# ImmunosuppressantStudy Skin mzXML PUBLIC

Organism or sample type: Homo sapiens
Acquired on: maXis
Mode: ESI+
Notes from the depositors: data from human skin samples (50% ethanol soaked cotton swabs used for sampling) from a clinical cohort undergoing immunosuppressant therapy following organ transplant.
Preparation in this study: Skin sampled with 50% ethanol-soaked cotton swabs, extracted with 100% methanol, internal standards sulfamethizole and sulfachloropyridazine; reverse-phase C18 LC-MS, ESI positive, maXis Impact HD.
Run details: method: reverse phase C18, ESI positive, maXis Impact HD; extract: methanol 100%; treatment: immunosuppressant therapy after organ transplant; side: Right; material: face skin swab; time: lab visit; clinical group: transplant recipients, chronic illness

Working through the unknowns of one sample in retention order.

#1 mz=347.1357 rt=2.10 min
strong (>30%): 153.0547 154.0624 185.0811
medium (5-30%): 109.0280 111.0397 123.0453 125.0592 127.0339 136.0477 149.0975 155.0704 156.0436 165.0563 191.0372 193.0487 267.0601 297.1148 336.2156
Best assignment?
Likely formula C15H22O9 ([M+H]+, ion C15H23O9+).
Peak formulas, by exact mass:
  185.0811 C9H13O4+
  155.0704 C8H11O3+
  154.0624 C8H10O3+•
  153.0547 C8H9O3+
  125.0592 C7H9O2+
  109.0280 C6H5O2+

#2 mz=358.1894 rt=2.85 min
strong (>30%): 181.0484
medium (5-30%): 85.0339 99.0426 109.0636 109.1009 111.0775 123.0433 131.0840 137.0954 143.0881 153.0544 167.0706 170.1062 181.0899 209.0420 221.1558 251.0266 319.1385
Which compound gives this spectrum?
By mass alone: 109.1009 C8H13+. Formula: undetermined. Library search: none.

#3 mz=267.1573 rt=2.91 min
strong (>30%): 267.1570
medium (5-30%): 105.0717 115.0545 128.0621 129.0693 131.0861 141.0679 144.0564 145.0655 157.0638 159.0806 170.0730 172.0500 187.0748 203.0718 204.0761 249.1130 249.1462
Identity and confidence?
Losses from the precursor: H2O to 249.1462. Ranked ion formulas (unconfirmed): C15H23O4+ 0.47. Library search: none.
